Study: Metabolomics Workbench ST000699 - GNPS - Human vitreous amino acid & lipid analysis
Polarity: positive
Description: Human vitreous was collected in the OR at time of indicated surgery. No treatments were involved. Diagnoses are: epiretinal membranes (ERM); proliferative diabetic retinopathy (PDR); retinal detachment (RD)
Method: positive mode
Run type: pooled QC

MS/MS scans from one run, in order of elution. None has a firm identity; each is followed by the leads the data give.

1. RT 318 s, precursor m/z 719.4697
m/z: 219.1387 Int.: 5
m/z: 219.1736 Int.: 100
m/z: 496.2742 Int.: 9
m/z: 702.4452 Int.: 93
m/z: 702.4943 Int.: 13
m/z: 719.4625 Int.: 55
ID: Neutral losses: NH3 to 702.4452. Ranked ion formulas (unconfirmed): C36H67N2O12+ (score 0.21, explains 73%).

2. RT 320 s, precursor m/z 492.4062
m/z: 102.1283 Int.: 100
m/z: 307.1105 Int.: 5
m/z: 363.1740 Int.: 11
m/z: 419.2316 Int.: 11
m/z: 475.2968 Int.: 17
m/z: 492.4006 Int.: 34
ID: Fragments with one fitting formula: 102.1283 C6H16N+. Ranked ion formulas (unconfirmed): C30H54NO4+ (score 0.13, explains 34%).

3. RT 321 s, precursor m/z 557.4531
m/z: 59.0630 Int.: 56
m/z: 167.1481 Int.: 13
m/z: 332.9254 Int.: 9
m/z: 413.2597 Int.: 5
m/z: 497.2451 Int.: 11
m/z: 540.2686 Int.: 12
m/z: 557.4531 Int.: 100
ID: Ion formula probably C31H61N2O6+. This ion alone may not settle the call.

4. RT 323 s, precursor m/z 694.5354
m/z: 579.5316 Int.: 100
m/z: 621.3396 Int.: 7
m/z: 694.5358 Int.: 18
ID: Ion formula probably C37H77NO8P+. A better scan would help confirm this.

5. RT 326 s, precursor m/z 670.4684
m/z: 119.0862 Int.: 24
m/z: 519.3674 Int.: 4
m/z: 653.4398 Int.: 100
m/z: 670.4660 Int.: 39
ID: C40H64NO7+; most likely C40H60O7 as [M+NH4]+. No structure assigned.
Possible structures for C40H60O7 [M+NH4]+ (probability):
  CCCCCCCCCCCCCCCCCC(=O)OCC(O)C1OC(c2ccc(C)cc2)OC2COC(c3ccc(C)cc3)OC21, p=30%
  CCCCCCCCCCCCCCCCCC(=O)OCC(O)C1OC(c2ccc(C)c(C)c2)OC2COC(c3ccccc3)OC21 (in silico), p=3%
  CCCCCCCCCCCCCCCC(=O)OCC(O)C1OC(c2ccc(CC)cc2)OC2COC(c3ccc(CC)cc3)OC21 (in silico), p=3%
  other, p=64%
Peak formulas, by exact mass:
  119.0862 C9H11+
  519.3674 C31H51O6+
  653.4398 C40H61O7+
  670.4660 precursor

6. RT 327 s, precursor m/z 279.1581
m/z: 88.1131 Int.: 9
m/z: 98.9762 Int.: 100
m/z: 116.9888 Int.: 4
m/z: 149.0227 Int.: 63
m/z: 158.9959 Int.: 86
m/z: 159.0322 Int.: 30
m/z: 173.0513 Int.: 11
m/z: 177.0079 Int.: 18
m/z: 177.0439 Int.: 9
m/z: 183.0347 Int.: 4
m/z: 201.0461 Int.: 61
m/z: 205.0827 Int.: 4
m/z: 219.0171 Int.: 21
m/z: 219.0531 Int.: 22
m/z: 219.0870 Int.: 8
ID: Probably not a sample metabolite as such: calcium adduct ion, CaC10H27N2O4+.

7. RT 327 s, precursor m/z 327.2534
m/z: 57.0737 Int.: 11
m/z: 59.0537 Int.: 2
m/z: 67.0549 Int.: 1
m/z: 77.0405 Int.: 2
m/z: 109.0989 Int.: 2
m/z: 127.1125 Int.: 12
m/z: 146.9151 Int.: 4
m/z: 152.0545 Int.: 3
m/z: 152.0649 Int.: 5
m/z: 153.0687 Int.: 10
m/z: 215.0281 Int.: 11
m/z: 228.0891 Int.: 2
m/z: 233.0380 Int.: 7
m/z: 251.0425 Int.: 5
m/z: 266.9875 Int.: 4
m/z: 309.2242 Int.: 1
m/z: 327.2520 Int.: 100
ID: Ion formula probably C19H35O4+. A better scan would help confirm this.

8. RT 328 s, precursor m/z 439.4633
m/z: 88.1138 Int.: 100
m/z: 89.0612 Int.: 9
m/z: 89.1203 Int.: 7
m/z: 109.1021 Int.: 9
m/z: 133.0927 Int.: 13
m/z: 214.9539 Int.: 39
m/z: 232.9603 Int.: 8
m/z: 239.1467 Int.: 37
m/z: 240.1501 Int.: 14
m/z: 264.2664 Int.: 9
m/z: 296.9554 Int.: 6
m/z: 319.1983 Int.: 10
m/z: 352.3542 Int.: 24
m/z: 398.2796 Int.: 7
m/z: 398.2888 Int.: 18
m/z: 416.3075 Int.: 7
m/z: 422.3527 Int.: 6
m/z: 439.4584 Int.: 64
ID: Fragments with one fitting formula: 109.1021 C8H13+.

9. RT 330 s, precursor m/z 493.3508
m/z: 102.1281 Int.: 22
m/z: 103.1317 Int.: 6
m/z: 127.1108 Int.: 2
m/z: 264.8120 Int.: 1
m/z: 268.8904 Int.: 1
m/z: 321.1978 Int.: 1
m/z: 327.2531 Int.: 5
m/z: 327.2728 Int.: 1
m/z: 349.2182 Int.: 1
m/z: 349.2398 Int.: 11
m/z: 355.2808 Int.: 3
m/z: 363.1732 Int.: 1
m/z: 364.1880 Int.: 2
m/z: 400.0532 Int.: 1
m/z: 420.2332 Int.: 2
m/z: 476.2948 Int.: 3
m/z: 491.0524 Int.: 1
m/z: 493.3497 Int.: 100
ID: The ion is C27H50NaO6+. A better scan would help confirm this.

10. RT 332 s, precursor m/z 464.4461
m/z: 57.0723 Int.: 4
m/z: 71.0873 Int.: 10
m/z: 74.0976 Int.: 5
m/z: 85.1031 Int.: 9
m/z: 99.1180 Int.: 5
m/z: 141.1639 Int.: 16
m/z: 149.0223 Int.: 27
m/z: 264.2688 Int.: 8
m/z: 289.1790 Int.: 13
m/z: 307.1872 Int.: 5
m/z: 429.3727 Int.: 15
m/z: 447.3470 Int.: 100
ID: The ion is C30H58NO2+. This ion alone may not settle the call. Some main peaks are unassigned, so the spectrum may be mixed.

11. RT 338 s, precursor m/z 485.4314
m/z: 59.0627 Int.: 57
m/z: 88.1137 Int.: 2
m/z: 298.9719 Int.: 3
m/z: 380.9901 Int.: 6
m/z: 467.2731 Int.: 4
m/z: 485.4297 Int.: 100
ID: The ion is C28H57N2O4+. This ion alone may not settle the call.

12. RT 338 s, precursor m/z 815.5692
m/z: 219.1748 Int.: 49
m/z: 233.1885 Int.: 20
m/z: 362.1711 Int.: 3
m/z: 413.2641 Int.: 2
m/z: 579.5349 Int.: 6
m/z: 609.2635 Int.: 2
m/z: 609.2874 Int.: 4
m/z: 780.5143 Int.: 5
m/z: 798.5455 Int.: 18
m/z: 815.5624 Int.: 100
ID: Ion formula probably C49H75N4O6+.
Peak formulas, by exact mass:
  219.1748 C15H23O+
  362.1711 C18H24N3O5+
  413.2641 C21H37N2O6+
  798.5455 C49H72N3O6+
  815.5624 precursor

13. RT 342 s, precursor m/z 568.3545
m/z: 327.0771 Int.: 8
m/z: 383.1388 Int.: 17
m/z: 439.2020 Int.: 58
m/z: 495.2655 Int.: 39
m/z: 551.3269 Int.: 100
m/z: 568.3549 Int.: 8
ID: C34H51NO4P+; most likely C34H47O4P as [M+NH4]+. No structure assigned.
Possible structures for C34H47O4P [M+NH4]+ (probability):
  bis(2,4-ditert-butylphenyl) phenyl phosphate, CC(C)(C)c1ccc(OP(=O)(Oc2ccccc2)Oc2ccc(C(C)(C)C)cc2C(C)(C)C)c(C(C)(C)C)c1, p=22%
  CC(C)(C)c1ccc(OP(=O)(Oc2ccc(C(C)(C)C)cc2)Oc2ccc(C(C)(C)C)cc2C(C)(C)C)cc1 (in silico), p=12%
  other, p=66%
Peak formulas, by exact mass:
  327.0771 C18H16O4P+
  383.1388 C22H24O4P+
  439.2020 C26H32O4P+
  495.2655 C30H40O4P+
  551.3269 C34H48O4P+
  568.3549 precursor

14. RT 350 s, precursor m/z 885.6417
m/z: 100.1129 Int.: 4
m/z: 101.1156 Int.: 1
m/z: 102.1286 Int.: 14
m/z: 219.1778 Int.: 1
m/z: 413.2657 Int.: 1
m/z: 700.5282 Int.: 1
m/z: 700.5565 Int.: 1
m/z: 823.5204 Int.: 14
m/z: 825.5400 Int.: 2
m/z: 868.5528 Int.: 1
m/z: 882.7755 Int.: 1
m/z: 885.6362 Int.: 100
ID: Fragments with one fitting formula: 102.1286 C6H16N+, 100.1129 C6H14N+.

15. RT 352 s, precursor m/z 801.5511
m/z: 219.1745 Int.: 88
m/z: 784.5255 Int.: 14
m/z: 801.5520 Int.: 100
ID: [M+NH4]+ of C48H69N3O6; best candidate, uncertain: Irganox 3114, CC(C)(C)c1cc(Cn2c(=O)n(Cc3cc(C(C)(C)C)c(O)c(C(C)(C)C)c3)c(=O)n(Cc3cc(C(C)(C)C)c(O)c(C(C)(C)C)c3)c2=O)cc(C(C)(C)C)c1O. Likely class: Benzene and substituted derivatives.
Possible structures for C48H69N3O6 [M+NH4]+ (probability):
  Irganox 3114, CC(C)(C)c1cc(Cn2c(=O)n(Cc3cc(C(C)(C)C)c(O)c(C(C)(C)C)c3)c(=O)n(Cc3cc(C(C)(C)C)c(O)c(C(C)(C)C)c3)c2=O)cc(C(C)(C)C)c1O, p=65%
  other, p=35%
Peak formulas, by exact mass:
  219.1745 C15H23O+
  784.5255 C48H70N3O6+
  801.5520 precursor

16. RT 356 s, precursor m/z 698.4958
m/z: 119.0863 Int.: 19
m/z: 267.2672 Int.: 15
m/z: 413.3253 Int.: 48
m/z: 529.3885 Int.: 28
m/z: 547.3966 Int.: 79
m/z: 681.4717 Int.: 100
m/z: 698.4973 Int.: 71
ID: Ion formula probably C42H68NO7+.
Possible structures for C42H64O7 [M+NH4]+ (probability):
  CCCCCCCCCCCCCCCCCC(=O)OCC(O)C1OC(c2ccc(C)c(C)c2)OC2COC(c3ccc(C)c(C)c3)OC21, p=23%
  other, p=77%
Peak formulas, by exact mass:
  119.0863 C9H11+
  267.2672 C18H35O+
  413.3253 C24H45O5+
  529.3885 C33H53O5+
  547.3966 C33H55O6+
  681.4717 C42H65O7+
  698.4973 precursor

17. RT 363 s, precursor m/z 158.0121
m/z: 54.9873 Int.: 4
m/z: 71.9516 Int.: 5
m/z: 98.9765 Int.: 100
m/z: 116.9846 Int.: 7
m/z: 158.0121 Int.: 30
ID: Likely inorganic or metal-containing ion.

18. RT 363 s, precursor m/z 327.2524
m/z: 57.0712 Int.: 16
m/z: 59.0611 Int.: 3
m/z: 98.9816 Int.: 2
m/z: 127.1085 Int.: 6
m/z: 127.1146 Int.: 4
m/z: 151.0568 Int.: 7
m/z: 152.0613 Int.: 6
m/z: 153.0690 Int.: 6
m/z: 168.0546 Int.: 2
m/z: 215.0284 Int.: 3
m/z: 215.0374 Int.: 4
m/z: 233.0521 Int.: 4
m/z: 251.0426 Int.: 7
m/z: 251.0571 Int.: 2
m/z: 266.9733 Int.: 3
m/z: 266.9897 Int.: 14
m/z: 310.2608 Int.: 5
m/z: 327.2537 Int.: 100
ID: Ion formula probably C19H35O4+. A better scan would help confirm this.

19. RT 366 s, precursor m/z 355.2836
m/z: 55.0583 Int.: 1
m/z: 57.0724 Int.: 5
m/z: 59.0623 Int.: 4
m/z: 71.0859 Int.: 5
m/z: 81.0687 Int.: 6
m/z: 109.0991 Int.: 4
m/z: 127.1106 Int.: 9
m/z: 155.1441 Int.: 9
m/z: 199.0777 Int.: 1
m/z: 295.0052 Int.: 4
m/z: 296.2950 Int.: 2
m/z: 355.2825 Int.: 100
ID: Ion formula probably C21H39O4+. Possibly formed in the source.

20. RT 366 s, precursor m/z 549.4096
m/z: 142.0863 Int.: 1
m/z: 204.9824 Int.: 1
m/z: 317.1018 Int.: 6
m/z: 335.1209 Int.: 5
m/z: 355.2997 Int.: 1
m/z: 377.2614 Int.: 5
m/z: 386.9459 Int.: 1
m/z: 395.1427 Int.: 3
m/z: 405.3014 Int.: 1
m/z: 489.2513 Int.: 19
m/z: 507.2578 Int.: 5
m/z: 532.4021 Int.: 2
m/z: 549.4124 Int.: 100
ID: Ion formula probably C31H58NaO6+. This ion alone may not settle the call.

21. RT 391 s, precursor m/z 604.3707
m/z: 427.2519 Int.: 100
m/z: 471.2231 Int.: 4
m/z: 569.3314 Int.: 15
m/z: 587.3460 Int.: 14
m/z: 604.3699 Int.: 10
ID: Neutral losses: NH3 to 587.3460.

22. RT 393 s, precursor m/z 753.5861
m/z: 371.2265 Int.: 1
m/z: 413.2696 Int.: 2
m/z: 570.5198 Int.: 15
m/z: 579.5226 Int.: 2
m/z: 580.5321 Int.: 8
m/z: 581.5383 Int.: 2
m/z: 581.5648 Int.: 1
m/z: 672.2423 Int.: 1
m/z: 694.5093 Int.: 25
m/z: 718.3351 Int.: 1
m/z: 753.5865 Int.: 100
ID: Ion formula probably C41H83N2NaO6P+.

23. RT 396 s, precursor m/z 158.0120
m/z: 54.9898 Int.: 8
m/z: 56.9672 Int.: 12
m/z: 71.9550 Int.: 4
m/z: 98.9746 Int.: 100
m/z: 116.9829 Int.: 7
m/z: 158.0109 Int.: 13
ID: Likely inorganic or metal-containing ion.

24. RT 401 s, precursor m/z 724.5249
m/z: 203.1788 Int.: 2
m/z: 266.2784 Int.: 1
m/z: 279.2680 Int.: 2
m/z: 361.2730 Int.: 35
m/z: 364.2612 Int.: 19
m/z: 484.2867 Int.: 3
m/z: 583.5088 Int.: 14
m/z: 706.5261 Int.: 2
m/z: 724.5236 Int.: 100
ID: A weak lead: PE O-36:5, C41H74NO7P, [M+H]+.
Peak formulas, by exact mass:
  203.1788 C15H23+
  279.2680 C19H35O+
  361.2730 C23H37O3+
  583.5088 C39H67O3+
  724.5236 precursor

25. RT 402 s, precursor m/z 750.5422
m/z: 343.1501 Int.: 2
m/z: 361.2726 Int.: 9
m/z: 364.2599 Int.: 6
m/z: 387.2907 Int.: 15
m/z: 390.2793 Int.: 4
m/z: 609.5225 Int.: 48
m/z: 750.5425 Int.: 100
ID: The ion is C43H77NO7P+.
